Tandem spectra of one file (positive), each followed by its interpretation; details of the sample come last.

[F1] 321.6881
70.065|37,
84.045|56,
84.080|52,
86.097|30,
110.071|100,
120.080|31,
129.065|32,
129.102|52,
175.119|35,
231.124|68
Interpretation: By mass alone: 110.071 C5H8N3+, 86.097 C5H12N+, 84.080 C5H10N+, 70.065 C4H8N+. RT 54 s.

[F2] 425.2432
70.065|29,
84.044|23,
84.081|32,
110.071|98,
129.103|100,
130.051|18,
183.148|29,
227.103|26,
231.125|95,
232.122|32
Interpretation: By mass alone: 110.071 C5H8N3+, 84.081 C5H10N+, 84.044 C4H6NO+, 70.065 C4H8N+. RT 55 s.

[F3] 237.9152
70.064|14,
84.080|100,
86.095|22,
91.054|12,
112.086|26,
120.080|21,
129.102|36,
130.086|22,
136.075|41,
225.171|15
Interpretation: No confident match or formula. RT 56 s.

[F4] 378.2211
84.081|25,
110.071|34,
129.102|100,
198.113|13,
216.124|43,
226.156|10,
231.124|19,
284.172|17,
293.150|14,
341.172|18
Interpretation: By mass alone: 110.071 C5H8N3+, 84.081 C5H10N+. RT 57 s.

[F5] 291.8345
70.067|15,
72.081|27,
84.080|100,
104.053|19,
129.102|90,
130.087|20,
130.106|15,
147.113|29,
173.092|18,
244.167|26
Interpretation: By mass alone: 84.080 C5H10N+, 72.081 C4H10N+. RT 59 s.

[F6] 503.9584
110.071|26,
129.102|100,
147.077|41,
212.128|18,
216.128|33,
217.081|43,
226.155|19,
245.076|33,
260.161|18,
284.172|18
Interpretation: By mass alone: 110.071 C5H8N3+. RT 59 s.

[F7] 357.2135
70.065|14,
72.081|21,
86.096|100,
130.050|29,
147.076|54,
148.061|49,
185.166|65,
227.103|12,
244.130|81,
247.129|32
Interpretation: Fragments: 244.130 C10H18N3O4+, 185.166 C10H21N2O+, 86.096 C5H12N+. [M+H]+ of C16H28N4O5; a weak lead is Ile-Pro-Gln, CCC(C)C(N)C(=O)N1CCCC1C(=O)NC(CCC(N)=O)C(=O)O or something close to it. Estimated probability 0.51. RT 61 s.
Possible structures for C16H28N4O5 [M+H]+ (probability): Ile-Pro-Gln, CCC(C)C(N)C(=O)N1CCCC1C(=O)NC(CCC(N)=O)C(=O)O (0.08) | Leu-Pro-Gln, CC(C)CC(N)C(=O)N1CCCC1C(=O)NC(CCC(N)=O)C(=O)O (0.06) | not listed (0.86)

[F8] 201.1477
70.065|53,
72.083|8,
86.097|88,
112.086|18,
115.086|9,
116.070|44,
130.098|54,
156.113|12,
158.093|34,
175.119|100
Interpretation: By mass alone: 156.113 C7H14N3O+. RT 62 s.

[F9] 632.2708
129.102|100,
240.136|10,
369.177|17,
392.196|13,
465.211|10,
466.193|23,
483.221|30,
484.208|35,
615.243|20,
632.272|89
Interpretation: Precursor loses NH3 to 615.243. RT 64 s.

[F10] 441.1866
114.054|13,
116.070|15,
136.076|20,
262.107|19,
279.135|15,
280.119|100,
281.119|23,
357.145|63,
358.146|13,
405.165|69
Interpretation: Precursor loses 2 H2O to 405.165. Fragment formulas: 405.165 C20H25N2O7+, 357.145 C19H21N2O5+, 262.107 C14H16NO4+, 136.076 C8H10NO+. Likely formula C20H28N2O9 ([M+H]+, ion C20H29N2O9+). Class: Carboxylic acids and derivatives. Estimated probability 0.95. RT 65 s.
Possible structures for C20H28N2O9 [M+H]+ (probability): O=C(CNC(Cc1ccc(O)cc1)C(=O)N1CCCC1C(=O)O)C(O)C(O)C(O)CO (in silico) (0.07) | O=C(O)C1CCCN1C(=O)C(Cc1ccc(O)cc1)NCC1(O)OC(CO)C(O)C1O (in silico) (0.06) | not listed (0.87)

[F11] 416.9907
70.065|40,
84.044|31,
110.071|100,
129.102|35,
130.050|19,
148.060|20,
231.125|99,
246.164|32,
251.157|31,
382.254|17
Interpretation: By mass alone: 148.060 C5H10NO4+, 130.050 C5H8NO3+, 110.071 C5H8N3+, 84.044 C4H6NO+, 70.065 C4H8N+. RT 68 s.

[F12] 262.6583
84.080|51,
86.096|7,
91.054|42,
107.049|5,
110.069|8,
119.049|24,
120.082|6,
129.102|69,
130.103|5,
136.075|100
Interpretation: Not annotated. RT 69 s.

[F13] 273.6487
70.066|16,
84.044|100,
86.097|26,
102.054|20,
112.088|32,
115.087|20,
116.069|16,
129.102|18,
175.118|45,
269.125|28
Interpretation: Unassigned. RT 69 s.

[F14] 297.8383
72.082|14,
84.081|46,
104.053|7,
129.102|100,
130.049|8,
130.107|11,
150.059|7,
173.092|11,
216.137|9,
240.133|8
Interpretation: By mass alone: 84.081 C5H10N+. RT 83 s.

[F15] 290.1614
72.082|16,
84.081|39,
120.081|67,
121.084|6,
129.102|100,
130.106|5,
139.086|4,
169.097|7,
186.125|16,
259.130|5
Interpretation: By mass alone: 84.081 C5H10N+. RT 96 s.

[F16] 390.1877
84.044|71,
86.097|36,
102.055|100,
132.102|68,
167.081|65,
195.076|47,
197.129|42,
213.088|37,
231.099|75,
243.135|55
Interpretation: [M+H]+ of C16H27N3O8; a weak lead is Glu-Glu-Ile, CCC(C)C(NC(=O)C(CCC(=O)O)NC(=O)C(N)CCC(=O)O)C(=O)O or something close to it. Estimated probability 0.52. RT 119 s.
Possible structures for C16H27N3O8 [M+H]+ (probability): Glu-Glu-Leu, CC(C)CC(NC(=O)C(CCC(=O)O)NC(=O)C(N)CCC(=O)O)C(=O)O (0.30) | Glu-Glu-Ile, CCC(C)C(NC(=O)C(CCC(=O)O)NC(=O)C(N)CCC(=O)O)C(=O)O (0.08) | not listed (0.62)

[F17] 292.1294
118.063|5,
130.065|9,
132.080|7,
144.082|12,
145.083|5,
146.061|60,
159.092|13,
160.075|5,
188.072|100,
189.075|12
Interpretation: By mass alone: 132.080 C9H10N+, 130.065 C9H8N+. RT 136 s.

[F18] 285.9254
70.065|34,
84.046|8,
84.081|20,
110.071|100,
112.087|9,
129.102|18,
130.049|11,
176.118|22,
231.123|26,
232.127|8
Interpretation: By mass alone: 84.081 C5H10N+, 70.065 C4H8N+. RT 154 s.

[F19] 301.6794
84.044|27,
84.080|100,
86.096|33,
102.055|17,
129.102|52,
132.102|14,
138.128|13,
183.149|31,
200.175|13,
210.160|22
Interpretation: By mass alone: 86.096 C5H12N+, 84.080 C5H10N+, 84.044 C4H6NO+. RT 158 s.

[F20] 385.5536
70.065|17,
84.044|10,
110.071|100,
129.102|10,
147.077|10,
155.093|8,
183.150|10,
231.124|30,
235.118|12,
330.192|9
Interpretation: By mass alone: 155.093 C6H11N4O+, 147.077 C5H11N2O3+, 110.071 C5H8N3+, 84.044 C4H6NO+, 70.065 C4H8N+. RT 161 s.

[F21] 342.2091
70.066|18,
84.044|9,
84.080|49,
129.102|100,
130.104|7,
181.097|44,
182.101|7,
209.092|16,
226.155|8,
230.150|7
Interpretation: By mass alone: 84.080 C5H10N+, 84.044 C4H6NO+, 70.066 C4H8N+. RT 162 s.

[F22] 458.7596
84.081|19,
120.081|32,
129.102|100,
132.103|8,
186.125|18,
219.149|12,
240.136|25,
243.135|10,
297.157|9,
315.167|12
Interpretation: By mass alone: 84.081 C5H10N+. RT 165 s.

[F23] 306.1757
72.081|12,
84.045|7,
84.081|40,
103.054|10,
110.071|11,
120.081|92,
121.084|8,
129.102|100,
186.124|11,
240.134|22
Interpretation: By mass alone: 110.071 C5H8N3+, 103.054 C8H7+, 84.081 C5H10N+, 84.045 C4H6NO+, 72.081 C4H10N+. RT 165 s.

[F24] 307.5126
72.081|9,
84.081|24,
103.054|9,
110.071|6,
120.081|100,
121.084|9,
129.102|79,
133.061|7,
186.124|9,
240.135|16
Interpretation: By mass alone: 103.054 C8H7+, 84.081 C5H10N+, 72.081 C4H10N+. RT 166 s.

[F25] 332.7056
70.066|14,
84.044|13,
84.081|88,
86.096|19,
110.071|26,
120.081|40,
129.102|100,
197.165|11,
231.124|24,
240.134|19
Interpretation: By mass alone: 110.071 C5H8N3+, 86.096 C5H12N+, 84.081 C5H10N+, 84.044 C4H6NO+, 70.066 C4H8N+. RT 166 s.

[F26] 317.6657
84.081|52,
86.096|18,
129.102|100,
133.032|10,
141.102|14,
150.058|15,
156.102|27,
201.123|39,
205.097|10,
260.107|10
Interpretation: By mass alone: 86.096 C5H12N+, 84.081 C5H10N+. RT 167 s.

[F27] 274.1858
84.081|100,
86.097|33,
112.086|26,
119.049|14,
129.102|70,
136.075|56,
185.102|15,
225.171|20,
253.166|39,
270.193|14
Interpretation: By mass alone: 112.086 C5H10N3+. RT 168 s.

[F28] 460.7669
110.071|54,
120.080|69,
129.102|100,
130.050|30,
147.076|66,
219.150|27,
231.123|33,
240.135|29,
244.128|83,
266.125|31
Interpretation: By mass alone: 147.076 C5H11N2O3+, 130.050 C5H8NO3+, 110.071 C5H8N3+. RT 168 s.

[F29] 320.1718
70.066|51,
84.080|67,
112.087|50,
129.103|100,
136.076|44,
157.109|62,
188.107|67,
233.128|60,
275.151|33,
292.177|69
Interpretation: Precursor loses CO to 292.177. By mass alone: 112.087 C5H10N3+, 84.080 C5H10N+. Tentative formulas, best first: C15H22N5O3+ 0.26. RT 169 s.

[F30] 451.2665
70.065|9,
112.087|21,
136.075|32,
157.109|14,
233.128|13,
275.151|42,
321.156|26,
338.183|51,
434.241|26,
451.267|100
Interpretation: [M+H]+ of C21H34N6O5; a weak lead is Arg-Tyr-Ile, CCC(C)C(NC(=O)C(Cc1ccc(O)cc1)NC(=O)C(N)CCCN=C(N)N)C(=O)O or something close to it. Class: Polypeptides. Estimated probability 0.52. RT 169 s.

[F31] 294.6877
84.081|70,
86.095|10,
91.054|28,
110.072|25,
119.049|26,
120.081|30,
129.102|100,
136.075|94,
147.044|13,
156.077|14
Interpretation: By mass alone: 91.054 C7H7+, 84.081 C5H10N+. RT 169 s.

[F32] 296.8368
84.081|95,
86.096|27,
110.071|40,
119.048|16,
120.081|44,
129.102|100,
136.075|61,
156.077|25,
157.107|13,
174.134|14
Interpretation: By mass alone: 86.096 C5H12N+, 84.081 C5H10N+. RT 170 s.

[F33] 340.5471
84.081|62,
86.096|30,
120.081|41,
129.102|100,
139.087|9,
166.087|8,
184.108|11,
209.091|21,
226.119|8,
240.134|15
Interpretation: By mass alone: 86.096 C5H12N+, 84.081 C5H10N+. RT 171 s.

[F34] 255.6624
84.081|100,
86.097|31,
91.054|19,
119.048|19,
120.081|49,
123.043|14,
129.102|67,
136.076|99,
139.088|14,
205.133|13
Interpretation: Unassigned. RT 171 s.

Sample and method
Source given for the study: food metagenome
Mass spectrometer: maXis
Preparation in this study: Foods extracted in ethanol; C18 reversed-phase UHPLC on a Bruker maXis Impact, positive polarity LC-MS/MS.
Material: food
Extract: ethanol
Dose: 10x dilution
Method: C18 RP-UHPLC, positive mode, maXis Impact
Study: FOOD Project - Plate 1
Accession: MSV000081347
